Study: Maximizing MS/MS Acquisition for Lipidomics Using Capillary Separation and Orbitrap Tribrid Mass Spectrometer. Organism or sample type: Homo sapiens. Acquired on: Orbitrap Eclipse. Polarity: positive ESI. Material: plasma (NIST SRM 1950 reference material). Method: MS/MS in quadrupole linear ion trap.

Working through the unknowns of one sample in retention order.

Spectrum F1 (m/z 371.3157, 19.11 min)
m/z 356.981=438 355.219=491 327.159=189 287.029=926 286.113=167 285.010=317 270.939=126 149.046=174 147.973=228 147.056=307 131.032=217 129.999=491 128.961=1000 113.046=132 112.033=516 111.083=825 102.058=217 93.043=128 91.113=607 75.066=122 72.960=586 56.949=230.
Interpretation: Ion formula C22H43O4+; adduct and structure open. A better scan would help confirm this. Some main peaks are unassigned, so the spectrum may be mixed.

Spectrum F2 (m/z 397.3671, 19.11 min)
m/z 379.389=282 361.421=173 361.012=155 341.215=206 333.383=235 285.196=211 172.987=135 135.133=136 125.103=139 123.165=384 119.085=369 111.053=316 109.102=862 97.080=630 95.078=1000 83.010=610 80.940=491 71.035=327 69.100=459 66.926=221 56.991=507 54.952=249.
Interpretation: No confident match or formula.

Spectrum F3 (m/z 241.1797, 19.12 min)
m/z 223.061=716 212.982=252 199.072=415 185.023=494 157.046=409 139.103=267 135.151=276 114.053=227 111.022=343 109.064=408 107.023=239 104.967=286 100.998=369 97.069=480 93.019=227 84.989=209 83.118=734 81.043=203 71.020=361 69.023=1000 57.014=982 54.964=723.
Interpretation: Best ion formula, uncertain: C14H25O3+. This ion alone may not settle the call. Some main peaks are unassigned, so the spectrum may be mixed.

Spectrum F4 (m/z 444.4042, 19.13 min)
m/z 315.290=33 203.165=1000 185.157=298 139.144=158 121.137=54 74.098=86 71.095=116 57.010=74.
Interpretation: Ion formula C26H54NO4+; adduct and structure open. A better scan would help confirm this.

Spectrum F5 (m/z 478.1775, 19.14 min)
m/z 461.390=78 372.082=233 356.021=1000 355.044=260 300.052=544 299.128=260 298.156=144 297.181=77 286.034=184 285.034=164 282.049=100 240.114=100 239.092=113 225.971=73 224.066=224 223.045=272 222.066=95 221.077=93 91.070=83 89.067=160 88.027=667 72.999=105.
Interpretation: Likely siloxane background ion. A better scan would help confirm this.

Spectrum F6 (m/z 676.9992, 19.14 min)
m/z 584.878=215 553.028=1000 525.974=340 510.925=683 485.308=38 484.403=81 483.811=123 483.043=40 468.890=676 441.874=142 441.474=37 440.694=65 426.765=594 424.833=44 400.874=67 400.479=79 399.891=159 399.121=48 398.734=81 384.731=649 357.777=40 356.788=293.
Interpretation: Likely inorganic or metal-containing ion.

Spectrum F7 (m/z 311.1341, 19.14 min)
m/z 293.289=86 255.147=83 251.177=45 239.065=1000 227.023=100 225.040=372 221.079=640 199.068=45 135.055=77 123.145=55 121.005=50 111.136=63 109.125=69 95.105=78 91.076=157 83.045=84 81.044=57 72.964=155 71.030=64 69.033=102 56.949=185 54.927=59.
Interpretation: Likely siloxane background ion. A better scan would help confirm this.

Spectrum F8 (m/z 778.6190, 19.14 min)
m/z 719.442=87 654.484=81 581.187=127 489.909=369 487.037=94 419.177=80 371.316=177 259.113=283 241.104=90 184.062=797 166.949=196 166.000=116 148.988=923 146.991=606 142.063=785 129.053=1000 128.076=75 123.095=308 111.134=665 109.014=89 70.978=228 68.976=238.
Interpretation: Best ion formula, uncertain: C46H84NO8+. This ion alone may not settle the call. Some main peaks are unassigned, so the spectrum may be mixed.

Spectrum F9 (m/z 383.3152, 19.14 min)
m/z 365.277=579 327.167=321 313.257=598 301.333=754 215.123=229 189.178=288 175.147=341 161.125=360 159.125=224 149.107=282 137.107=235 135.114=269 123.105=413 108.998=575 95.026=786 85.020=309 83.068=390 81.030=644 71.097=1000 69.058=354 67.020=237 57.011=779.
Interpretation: Not annotated.

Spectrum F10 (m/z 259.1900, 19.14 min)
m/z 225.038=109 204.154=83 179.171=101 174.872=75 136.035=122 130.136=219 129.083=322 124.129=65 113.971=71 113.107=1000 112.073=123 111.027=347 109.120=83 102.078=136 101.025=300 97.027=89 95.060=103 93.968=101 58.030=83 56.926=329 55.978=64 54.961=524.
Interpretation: Best ion formula, uncertain: C14H27O4+. A better scan would help confirm this. Some main peaks are unassigned, so the spectrum may be mixed.

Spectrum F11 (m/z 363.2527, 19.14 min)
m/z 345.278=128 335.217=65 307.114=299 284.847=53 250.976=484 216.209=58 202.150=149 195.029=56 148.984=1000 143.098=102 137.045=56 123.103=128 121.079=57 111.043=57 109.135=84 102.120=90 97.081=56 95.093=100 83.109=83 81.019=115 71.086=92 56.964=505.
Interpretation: Best ion formula, uncertain: C22H35O4+. Some main peaks are unassigned, so the spectrum may be mixed.

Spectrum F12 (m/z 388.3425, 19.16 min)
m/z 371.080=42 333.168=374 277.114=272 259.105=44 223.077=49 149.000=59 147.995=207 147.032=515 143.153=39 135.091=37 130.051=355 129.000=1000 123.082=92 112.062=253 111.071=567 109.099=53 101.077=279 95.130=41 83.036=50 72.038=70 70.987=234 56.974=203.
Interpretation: Ion formula C22H46NO4+; adduct and structure open. A better scan would help confirm this. Some main peaks are unassigned, so the spectrum may be mixed.

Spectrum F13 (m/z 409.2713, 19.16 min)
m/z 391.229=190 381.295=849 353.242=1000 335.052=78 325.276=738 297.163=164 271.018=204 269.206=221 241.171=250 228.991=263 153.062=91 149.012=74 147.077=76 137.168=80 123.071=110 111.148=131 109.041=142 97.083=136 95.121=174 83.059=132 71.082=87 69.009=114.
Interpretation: Best ion formula, uncertain: C22H42KO4+. This ion alone may not settle the call.

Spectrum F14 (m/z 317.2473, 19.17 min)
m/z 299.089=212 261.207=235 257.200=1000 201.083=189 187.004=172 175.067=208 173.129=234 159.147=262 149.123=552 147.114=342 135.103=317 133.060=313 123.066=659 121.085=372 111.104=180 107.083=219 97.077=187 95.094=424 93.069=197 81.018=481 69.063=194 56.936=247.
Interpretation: Best ion formula, uncertain: C21H33O2+. Some main peaks are unassigned, so the spectrum may be mixed.

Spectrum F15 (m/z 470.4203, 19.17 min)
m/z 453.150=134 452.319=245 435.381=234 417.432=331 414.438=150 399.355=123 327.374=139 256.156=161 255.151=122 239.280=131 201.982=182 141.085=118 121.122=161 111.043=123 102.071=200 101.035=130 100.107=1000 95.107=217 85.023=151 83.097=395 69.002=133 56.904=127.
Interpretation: Best ion formula, uncertain: C28H56NO4+.

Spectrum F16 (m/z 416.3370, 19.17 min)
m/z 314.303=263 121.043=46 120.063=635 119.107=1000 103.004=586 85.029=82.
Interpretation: Best ion formula, uncertain: C23H46NO5+.

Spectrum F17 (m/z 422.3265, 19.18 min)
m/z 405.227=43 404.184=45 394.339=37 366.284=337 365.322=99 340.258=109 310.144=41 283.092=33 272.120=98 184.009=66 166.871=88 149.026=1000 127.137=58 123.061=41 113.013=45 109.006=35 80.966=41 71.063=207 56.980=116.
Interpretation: Best ion formula, uncertain: C25H44NO4+.

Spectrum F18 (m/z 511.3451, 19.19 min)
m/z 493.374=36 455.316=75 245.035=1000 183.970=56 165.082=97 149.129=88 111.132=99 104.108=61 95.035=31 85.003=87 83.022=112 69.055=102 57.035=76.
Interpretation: Ion formula C29H51O5S+; adduct and structure open. A better scan would help confirm this. Some main peaks are unassigned, so the spectrum may be mixed.

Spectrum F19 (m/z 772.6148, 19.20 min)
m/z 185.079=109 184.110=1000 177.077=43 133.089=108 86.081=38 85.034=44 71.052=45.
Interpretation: Best ion formula, uncertain: C40H86NO12+. A better scan would help confirm this.

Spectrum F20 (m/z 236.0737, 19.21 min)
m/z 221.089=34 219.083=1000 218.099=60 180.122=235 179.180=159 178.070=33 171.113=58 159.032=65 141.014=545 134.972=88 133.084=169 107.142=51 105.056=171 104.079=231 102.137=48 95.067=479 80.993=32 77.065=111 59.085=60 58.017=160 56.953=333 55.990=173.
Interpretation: Best ion formula, uncertain: C12H14NO2S+. A better scan would help confirm this. Some main peaks are unassigned, so the spectrum may be mixed.

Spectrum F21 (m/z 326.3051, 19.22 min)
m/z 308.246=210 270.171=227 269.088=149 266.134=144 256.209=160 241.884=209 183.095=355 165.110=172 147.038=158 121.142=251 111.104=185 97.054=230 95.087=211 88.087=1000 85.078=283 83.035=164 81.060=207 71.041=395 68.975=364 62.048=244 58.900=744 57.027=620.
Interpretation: Best ion formula, uncertain: C20H40NO2+.

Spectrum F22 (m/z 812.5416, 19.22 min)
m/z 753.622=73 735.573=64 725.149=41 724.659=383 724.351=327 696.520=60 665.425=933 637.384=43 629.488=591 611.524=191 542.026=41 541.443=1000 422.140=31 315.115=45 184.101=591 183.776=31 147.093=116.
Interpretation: Best ion formula, uncertain: C42H80NNaO10P+. This ion alone may not settle the call.
Peaks: m/z 637.384 C33H59NaO8P+ (loss of C9H21NO2) | m/z 611.524 C37H71O6+
